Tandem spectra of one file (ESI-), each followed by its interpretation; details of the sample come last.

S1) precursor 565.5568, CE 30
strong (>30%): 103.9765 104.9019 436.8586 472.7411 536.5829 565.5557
Likely inorganic or metal-containing ion. Elutes at 22.4 min.

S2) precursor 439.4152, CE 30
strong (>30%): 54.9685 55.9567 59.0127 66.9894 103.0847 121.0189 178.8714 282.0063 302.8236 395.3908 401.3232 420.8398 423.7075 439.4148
Ion formula probably C28H55O3-. A better scan would help confirm this. Much of the strong signal is not assigned to this ion. Elutes at 22.7 min.

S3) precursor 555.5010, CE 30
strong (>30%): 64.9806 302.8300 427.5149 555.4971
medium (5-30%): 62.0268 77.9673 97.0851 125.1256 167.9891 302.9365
Likely inorganic or metal-containing ion. Elutes at 22.4 min.

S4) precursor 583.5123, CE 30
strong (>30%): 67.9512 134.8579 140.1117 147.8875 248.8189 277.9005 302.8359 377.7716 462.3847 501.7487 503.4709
Likely inorganic or metal-containing ion. Elutes at 22.4 min.

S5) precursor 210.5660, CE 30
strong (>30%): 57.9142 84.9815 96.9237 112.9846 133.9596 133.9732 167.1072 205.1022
Likely inorganic or metal-containing ion. Elutes at 22.6 min.

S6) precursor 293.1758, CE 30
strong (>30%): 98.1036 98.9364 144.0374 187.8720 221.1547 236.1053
Ion formula probably C17H25O4-. Much of the strong signal is not assigned to this ion. Elutes at 22.6 min.

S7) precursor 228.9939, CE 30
strong (>30%): 112.9845 [C2F3O2- loss of C2H3F3O2] 182.9876 [C3HF6O2- loss of CH2O2] 210.8593
medium (5-30%): 68.9946 100.0440 102.9556 196.9153 200.9666 210.8427 210.8496 210.8705
Ion formula probably C4H3F6O4-. The spectrum may be mixed. Elutes at 22.4 min.

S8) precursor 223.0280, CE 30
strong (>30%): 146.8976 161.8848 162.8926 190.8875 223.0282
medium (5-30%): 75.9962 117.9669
Likely inorganic or metal-containing ion. Elutes at 22.3 min.

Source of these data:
Instrument: Thermo Q Exactive HF-X Orbitrap
Preparation in this study: Cells treated 24 h, MTBE/methanol lipid extraction with SPLASH LIPIDOMIX internal standard; reversed phase C30 LC, Q Exactive HF-X, polarity switching, MS 200-1400 m/z.
Sample metadata: method: data-dependent MS2, negative mode; run type: pooled QC; material: Hep3B Cells; chromatography: Reversed phase; Thermo Accucore C30 (150 x 2.1mm,2.6um)
Dataset: Hep3B PNPLA3 wild type and PNPLA3(I148M) lipidomics
